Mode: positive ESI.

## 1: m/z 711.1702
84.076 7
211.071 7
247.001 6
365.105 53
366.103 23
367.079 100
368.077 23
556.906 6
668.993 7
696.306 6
Best ion formula, uncertain: C36H32NaO14+. This scan alone may not settle the call. (p = 0.81). Observed at 295 s.
Peak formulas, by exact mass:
- 211.071: C12H12NaO2+

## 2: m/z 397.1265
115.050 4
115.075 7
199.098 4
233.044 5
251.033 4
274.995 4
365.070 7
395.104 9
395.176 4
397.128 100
Best ion formula, uncertain: C20H22NaO7+. This scan alone may not settle the call. Observed at 296 s.

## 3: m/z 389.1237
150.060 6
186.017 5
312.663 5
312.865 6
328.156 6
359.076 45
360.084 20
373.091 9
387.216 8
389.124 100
Likely formula C20H20O8 ([M+H]+, ion C20H21O8+). This scan alone may not settle the call. (p = 0.80). Observed at 296 s.
Peak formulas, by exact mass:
- 389.124: precursor
- 373.091: C19H17O8+ (loss of CH4)
- 359.076: C18H15O8+ (loss of C2H6)

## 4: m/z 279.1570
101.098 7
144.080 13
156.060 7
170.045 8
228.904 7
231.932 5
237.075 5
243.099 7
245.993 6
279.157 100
Best ion formula, uncertain: C14H24NaO4+. This ion alone may not settle the call. Observed at 297 s.

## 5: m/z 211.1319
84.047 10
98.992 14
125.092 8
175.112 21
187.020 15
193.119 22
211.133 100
Ion formula C12H19O3+; adduct and structure open. This scan alone may not settle the call. Observed at 297 s.

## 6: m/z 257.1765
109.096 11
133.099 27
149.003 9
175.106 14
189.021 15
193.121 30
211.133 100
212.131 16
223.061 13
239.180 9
Best ion formula, uncertain: C14H25O4+. This scan alone may not settle the call. (p = 0.83). Observed at 299 s.
Peak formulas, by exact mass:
- 211.133: C12H19O3+ (loss of C2H6O)
- 193.121: C12H17O2+ (loss of C2H8O2)

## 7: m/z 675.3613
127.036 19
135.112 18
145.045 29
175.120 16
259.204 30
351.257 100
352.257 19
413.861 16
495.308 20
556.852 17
Best ion formula, uncertain: C33H55O14+. This scan alone may not settle the call. Some main peaks are unassigned, so the spectrum may be mixed. Observed at 301 s.

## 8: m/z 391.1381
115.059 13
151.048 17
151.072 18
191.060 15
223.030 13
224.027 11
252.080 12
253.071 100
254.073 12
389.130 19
Best ion formula, uncertain: C20H23O8+. This scan alone may not settle the call. Observed at 306 s.

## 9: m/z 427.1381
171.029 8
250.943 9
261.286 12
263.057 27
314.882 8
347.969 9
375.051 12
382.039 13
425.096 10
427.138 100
Best ion formula, uncertain: C21H24NaO8+. This scan alone may not settle the call. Observed at 309 s.

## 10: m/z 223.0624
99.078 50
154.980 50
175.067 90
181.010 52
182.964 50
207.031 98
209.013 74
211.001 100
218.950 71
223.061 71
Likely iron adduct ion: FeC7H19O4+. This scan alone may not settle the call. (p = 0.77). Observed at 311 s.

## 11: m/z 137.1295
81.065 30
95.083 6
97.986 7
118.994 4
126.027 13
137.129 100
Ion formula C8H18Na+; adduct and structure open. This scan alone may not settle the call. Observed at 313 s.

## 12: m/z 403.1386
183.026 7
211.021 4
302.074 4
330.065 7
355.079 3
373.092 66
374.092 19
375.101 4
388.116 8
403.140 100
[M+H]+ of C21H22O8; a weak lead is Nobiletin, COc1ccc(-c2cc(=O)c3c(OC)c(OC)c(OC)c(OC)c3o2)cc1OC or something close to it. (p = 0.56). Observed at 313 s.
Chance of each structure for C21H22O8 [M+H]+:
- Nobiletin, COc1ccc(-c2cc(=O)c3c(OC)c(OC)c(OC)c(OC)c3o2)cc1OC, p=0.11
- COc1ccc(OC)c(-c2cc(=O)c3c(OC)c(OC)c(OC)c(OC)c3o2)c1, p=0.09
- Hexamethylquercetagetin, COc1ccc(-c2oc3cc(OC)c(OC)c(OC)c3c(=O)c2OC)cc1OC, p=0.05
- not listed, p=0.75
Peak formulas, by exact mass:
- 403.140: precursor
- 373.092: C19H17O8+ (loss of C2H6)
- 355.079: C19H15O7+ (loss of C2H8O)
- 211.021: C9H7O6+

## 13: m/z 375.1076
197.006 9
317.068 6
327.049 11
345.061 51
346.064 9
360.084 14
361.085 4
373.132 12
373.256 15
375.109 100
Likely formula C19H18O8 ([M+H]+, ion C19H19O8+). This scan alone may not settle the call. (p = 0.84). Observed at 314 s.
Chance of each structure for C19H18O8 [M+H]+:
- Hymenoxin, COc1ccc(-c2cc(=O)c3c(O)c(OC)c(O)c(OC)c3o2)cc1OC, p=0.10
- skullcapflavone II, COc1cccc(O)c1-c1cc(=O)c2c(O)c(OC)c(OC)c(OC)c2o1, p=0.05
- not listed, p=0.85
Peak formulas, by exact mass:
- 375.109: precursor
- 345.061: C17H13O8+ (loss of C2H6)
- 327.049: C17H11O7+ (loss of C2H8O)
- 197.006: C8H5O6+

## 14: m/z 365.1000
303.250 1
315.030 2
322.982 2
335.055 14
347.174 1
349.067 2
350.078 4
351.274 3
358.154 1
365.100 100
Best ion formula, uncertain: C19H18NaO6+. Observed at 318 s.

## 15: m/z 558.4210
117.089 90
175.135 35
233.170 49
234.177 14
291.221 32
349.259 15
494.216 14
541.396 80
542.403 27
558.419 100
Best ion formula, uncertain: C27H60NO10+. This ion alone may not settle the call. Observed at 320 s.

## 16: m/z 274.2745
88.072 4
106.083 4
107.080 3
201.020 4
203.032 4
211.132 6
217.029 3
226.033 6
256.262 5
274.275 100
Best ion formula, uncertain: C16H36NO2+. Observed at 320 s.

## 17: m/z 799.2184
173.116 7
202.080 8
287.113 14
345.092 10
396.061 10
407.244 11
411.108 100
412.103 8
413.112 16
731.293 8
Ion formula C40H40NaO16+; adduct and structure open. This scan alone may not settle the call. (p = 0.96). Observed at 323 s.
Chance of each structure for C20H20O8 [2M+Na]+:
- 5-Demethylnobiletin, COc1ccc(-c2cc(=O)c3c(O)c(OC)c(OC)c(OC)c3o2)cc1OC, p=0.12
- not listed, p=0.88
Peak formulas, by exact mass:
- 287.113: C13H19O7+
- 173.116: C9H17O3+

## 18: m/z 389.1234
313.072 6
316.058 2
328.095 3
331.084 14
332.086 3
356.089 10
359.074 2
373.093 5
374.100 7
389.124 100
Ion formula C20H21O8+; adduct and structure open. Class: Flavonoids. (p = 1.00). Observed at 324 s.
Peak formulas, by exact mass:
- 389.124: precursor
- 373.093: C19H17O8+ (loss of CH4)
- 359.074: C18H15O8+ (loss of C2H6)
- 313.072: C17H13O6+ (loss of C3H8O2)

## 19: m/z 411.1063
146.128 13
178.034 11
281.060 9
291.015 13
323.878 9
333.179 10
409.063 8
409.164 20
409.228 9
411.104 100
Best ion formula, uncertain: C20H20NaO8+. This scan alone may not settle the call. Observed at 324 s.

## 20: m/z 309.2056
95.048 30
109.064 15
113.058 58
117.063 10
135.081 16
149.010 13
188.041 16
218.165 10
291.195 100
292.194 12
Best ion formula, uncertain: C18H29O4+. (p = 0.83). Observed at 325 s.
Peak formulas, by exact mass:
- 291.195: C18H27O3+ (loss of H2O)
- 135.081: C9H11O+
- 113.058: C6H9O2+
- 109.064: C7H9O+
- 95.048: C6H7O+

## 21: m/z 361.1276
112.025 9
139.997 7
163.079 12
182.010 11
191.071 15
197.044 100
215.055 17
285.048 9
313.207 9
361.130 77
Likely formula C19H20O7 ([M+H]+, ion C19H21O7+). This scan alone may not settle the call. (p = 0.75). Observed at 325 s.
Peak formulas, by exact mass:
- 361.130: precursor
- 215.055: C9H11O6+
- 197.044: C9H9O5+
- 191.071: C11H11O3+

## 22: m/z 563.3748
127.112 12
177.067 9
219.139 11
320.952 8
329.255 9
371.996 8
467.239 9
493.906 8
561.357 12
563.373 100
Best ion formula, uncertain: C27H56NaO10+. This ion alone may not settle the call. Observed at 326 s.

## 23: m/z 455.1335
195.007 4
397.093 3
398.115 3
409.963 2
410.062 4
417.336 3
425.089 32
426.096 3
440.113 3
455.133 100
Best ion formula, uncertain: C22H24NaO9+. This scan alone may not settle the call. Observed at 331 s.

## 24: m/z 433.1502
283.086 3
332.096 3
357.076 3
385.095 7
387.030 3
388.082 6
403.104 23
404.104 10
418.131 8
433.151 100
Likely formula C22H24O9 ([M+H]+, ion C22H25O9+). Observed at 333 s.

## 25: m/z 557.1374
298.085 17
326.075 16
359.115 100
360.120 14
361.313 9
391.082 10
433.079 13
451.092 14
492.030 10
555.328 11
Best ion formula, uncertain: C26H30KO11+. This scan alone may not settle the call. (p = 0.72). Observed at 338 s.
Peak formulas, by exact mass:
- 359.115: C19H19O7+

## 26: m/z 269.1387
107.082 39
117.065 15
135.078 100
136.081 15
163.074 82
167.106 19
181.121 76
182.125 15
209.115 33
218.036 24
Ion formula C14H21O5+; adduct and structure open. This scan alone may not settle the call. Some main peaks are unassigned, so the spectrum may be mixed. Observed at 341 s.

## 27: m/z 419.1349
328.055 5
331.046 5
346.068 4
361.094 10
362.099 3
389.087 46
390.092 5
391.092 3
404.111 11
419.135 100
[M+H]+ of C21H22O9; a weak lead is 7-Hydroxy-3,3',4',5,6,8-hexamethoxyflavone, COc1ccc(-c2oc3c(OC)c(O)c(OC)c(OC)c3c(=O)c2OC)cc1OC or something close to it. Class: Flavonoids. (p = 0.53). Observed at 341 s.
Chance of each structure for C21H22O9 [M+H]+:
- COc1ccc(-c2oc3c(OC)c(OC)c(OC)c(O)c3c(=O)c2OC)cc1OC, p=0.30
- Natsudaidain, COc1ccc(-c2oc3c(OC)c(OC)c(OC)c(OC)c3c(=O)c2O)cc1OC, p=0.07
- 7-Hydroxy-3,3',4',5,6,8-hexamethoxyflavone, COc1ccc(-c2oc3c(OC)c(O)c(OC)c(OC)c3c(=O)c2OC)cc1OC, p=0.05
- Gardenin A, COc1cc(-c2cc(=O)c3c(O)c(OC)c(OC)c(OC)c3o2)cc(OC)c1OC, p=0.03
- not listed, p=0.55
Peak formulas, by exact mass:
- 419.135: precursor
- 389.087: C19H17O9+ (loss of C2H6)
- 361.094: C18H17O8+ (loss of C3H6O)
- 331.046: C16H11O8+ (loss of C5H12O)

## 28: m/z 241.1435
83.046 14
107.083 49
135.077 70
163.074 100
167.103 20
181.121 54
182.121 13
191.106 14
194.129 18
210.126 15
Ion formula C13H21O4+; adduct and structure open. This scan alone may not settle the call. (p = 0.94). Observed at 341 s.
Peak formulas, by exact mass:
- 191.106: C12H15O2+ (loss of CH6O2)
- 181.121: C11H17O2+ (loss of C2H4O2)
- 163.074: C10H11O2+ (loss of C3H10O2)

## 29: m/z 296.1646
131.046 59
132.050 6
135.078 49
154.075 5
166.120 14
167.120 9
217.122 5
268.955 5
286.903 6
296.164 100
Best ion formula, uncertain: C19H22NO2+. This scan alone may not settle the call. Observed at 345 s.

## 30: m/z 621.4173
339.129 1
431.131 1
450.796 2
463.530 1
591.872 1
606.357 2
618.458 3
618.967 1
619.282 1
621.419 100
Best ion formula, uncertain: C30H62NaO11+. This ion alone may not settle the call. Observed at 351 s.

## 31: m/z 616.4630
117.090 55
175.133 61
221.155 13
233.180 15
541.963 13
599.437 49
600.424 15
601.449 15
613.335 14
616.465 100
Best ion formula, uncertain: C30H66NO11+. This scan alone may not settle the call. Observed at 351 s.

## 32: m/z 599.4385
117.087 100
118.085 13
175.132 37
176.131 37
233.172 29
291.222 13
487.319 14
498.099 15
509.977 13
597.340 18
Ion formula C30H63O11+; adduct and structure open. This scan alone may not settle the call. Some main peaks are unassigned, so the spectrum may be mixed. Observed at 351 s.

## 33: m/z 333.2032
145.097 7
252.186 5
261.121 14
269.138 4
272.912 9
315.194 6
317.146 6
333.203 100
Best ion formula, uncertain: C20H29O4+. This scan alone may not settle the call. Observed at 353 s.

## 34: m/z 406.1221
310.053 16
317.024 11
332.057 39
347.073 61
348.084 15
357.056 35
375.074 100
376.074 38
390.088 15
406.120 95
Best ion formula, uncertain: C20H21O9+. The selected precursor is its M+1 isotope peak. Observed at 358 s.

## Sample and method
Organism or sample type: Citrus sinensis
MS platform: maXis 4G
Sample: material: leaf; extract: ethanol (100%)
Study: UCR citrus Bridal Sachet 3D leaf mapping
